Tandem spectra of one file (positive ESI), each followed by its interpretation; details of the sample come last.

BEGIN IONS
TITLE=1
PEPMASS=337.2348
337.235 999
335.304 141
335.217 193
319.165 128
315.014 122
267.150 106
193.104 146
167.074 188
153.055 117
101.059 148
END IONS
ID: Tentative composition C20H33O4+. This scan alone may not settle the call. RT = 5.8 min

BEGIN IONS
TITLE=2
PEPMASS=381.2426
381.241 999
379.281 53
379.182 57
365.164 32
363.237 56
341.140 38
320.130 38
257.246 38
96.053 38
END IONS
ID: Tentative composition C23H34NaO3+. This ion alone may not settle the call. RT = 5.5 min

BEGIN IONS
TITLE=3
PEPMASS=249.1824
249.185 999 C14H26NaO2+ (precursor)
231.171 290 C14H24NaO+
229.985 16
227.966 65
199.144 155
155.011 93
97.104 81
END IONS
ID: Tentative composition C14H26NaO2+. This ion alone may not settle the call. RT = 5.8 min

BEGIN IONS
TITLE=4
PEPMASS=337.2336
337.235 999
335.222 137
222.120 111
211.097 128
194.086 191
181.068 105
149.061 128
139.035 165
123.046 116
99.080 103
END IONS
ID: Tentative composition C20H33O4+. This scan alone may not settle the call. RT = 5.7 min

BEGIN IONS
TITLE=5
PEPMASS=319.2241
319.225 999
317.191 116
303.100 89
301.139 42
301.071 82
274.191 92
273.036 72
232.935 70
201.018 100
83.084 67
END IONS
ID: Tentative composition C18H32NaO3+. This ion alone may not settle the call. RT = 5.7 min

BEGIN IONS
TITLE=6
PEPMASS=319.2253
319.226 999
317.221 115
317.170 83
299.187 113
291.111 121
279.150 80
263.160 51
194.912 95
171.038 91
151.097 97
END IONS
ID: Tentative composition C20H31O3+. This scan alone may not settle the call. RT = 5.7 min

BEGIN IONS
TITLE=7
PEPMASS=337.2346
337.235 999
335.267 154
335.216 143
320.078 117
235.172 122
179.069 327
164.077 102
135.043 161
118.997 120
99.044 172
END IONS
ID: Composition C18H34NaO4+; not identified further. This ion alone may not settle the call. RT = 5.3 min

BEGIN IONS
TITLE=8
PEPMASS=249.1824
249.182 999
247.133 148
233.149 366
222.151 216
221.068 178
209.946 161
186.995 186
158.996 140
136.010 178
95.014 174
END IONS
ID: Tentative composition C14H26NaO2+. This ion alone may not settle the call. RT = 5.6 min

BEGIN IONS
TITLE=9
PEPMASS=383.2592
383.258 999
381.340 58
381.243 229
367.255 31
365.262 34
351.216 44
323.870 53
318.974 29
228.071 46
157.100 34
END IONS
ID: Formula candidates: C25H35O3+, score 0.09. RT = 5.3 min

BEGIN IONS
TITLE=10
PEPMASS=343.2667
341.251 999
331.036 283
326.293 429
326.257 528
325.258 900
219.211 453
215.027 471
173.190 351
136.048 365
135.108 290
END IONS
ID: Mass differences fit H2O to 325.258. Low-mass fragments fit 173.190 C11H25O+. RT = 5.5 min

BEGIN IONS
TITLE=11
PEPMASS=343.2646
343.267 388
341.260 108
327.264 133
326.253 161
325.256 999 C23H33O+
307.243 89 C23H31+
259.178 91
247.238 172
207.176 113 C14H23O+
179.139 95
END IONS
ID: Tentative composition C23H35O2+. RT = 5.3 min

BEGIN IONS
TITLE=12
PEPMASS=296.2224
278.183 254
277.174 180
264.027 144
260.174 135
223.133 215 C13H19O3+
221.000 117
173.136 129
167.069 999 C9H11O3+
155.141 122 C10H19O+
107.049 378 C7H7O+
END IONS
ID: Tentative composition C17H30NO3+. RT = 5.6 min

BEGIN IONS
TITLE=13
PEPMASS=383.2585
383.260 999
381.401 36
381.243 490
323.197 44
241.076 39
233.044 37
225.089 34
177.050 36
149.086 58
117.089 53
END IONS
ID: Formula candidates: C25H35O3+, score 0.61. If C25H35O3+: peaks explained: 323.197 C22H27O2+, 225.089 C15H13O2+, 117.089 C6H13O2+. RT = 5.3 min

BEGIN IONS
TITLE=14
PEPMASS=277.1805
222.118 209
221.119 999 C13H17O3+
204.112 155
203.109 173 C13H15O2+
199.167 88
186.994 106
166.062 155
165.057 500
164.996 84
95.086 91 C7H11+
END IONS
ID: Likely formula C17H24O3 ([M+H]+, ion C17H25O3+). RT = 5.6 min

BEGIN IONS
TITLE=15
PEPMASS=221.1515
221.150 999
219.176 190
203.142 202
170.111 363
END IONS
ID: Composition C12H22NaO2+; not identified further. This ion alone may not settle the call. RT = 5.2 min

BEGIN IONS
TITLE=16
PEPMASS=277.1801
275.160 97
221.117 999 C13H17O3+
205.086 99 C12H13O3+
203.128 98
173.130 62
165.059 220
149.152 56
147.045 136 C9H7O2+
135.077 61
95.047 60
END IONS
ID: Likely formula C17H24O3 ([M+H]+, ion C17H25O3+). RT = 5.6 min

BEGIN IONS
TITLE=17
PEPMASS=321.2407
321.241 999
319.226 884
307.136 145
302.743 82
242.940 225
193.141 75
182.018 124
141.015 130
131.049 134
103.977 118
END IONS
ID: Tentative composition C18H34NaO3+. This ion alone may not settle the call. RT = 5.6 min

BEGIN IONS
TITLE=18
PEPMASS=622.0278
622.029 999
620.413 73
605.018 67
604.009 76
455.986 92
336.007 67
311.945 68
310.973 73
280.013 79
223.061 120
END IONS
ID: Not annotated. RT = 5.2 min

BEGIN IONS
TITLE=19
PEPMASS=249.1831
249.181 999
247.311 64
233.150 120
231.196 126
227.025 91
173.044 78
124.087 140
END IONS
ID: Tentative composition C14H26NaO2+. This ion alone may not settle the call. RT = 5.7 min

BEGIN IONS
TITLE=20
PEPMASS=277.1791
277.182 154 C17H25O3+ (precursor)
262.150 88
222.107 78
221.242 80
221.119 999 C13H17O3+
203.103 250
197.144 138
164.044 95
107.088 104
91.053 87 C7H7+
END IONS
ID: Tentative composition C17H25O3+. This scan alone may not settle the call. RT = 5.6 min

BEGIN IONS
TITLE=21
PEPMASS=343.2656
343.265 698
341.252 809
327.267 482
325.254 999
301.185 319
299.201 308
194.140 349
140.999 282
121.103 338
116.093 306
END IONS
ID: Mass differences fit H2O to 325.254. RT = 5.6 min

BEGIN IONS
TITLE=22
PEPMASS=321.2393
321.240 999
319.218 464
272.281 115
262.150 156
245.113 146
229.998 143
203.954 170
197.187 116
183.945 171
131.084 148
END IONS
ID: Tentative composition C18H34NaO3+. This ion alone may not settle the call. RT = 5.5 min

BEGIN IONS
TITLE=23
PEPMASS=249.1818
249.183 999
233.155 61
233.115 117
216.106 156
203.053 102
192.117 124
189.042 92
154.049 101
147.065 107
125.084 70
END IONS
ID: Tentative composition C14H26NaO2+. This ion alone may not settle the call. RT = 5.2 min

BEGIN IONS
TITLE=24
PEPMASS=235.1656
235.168 999 C13H24NaO2+ (precursor)
218.028 40
217.156 39 C13H22NaO+
212.138 49
207.134 57 C11H20NaO2+
181.036 52
179.176 48
END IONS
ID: Tentative composition C13H24NaO2+. This ion alone may not settle the call. RT = 5.8 min

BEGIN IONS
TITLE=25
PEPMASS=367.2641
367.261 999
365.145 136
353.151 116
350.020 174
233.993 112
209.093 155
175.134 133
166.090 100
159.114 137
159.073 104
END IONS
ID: Tentative composition C17H39N2O4S+. This ion alone may not settle the call. RT = 5.7 min

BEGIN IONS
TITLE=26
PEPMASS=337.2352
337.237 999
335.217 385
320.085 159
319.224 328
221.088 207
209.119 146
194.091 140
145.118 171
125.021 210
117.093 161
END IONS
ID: Composition C18H34NaO4+; not identified further. This ion alone may not settle the call. RT = 5.2 min

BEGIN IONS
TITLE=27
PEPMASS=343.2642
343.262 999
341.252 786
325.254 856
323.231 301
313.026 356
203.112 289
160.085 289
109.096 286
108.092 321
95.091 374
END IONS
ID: Mass differences fit H2O to 325.254. RT = 5.5 min

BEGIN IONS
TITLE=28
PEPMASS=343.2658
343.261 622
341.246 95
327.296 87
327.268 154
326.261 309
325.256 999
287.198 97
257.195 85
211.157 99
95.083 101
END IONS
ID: Mass differences fit H2O to 325.256. Formula candidates: C23H35O2+, score 0.85; C20H39O2S+, score 0.14. If C23H35O2+: fragments: 325.256 C23H33O+, 287.198 C19H27O2+. RT = 5.3 min

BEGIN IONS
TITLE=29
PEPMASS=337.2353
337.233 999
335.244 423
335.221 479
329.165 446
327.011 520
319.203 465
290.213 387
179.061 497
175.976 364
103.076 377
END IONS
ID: Composition C18H34NaO4+; not identified further. This ion alone may not settle the call. RT = 5.4 min

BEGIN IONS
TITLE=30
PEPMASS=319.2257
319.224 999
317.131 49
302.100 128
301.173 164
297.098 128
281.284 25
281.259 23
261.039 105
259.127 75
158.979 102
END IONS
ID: Tentative composition C18H32NaO3+. This ion alone may not settle the call. RT = 5.6 min

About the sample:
Mass spectrometer: maXis
Run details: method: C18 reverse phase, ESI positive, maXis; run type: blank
Study: Shiseido skin samples
Keywords: skin, beauty products
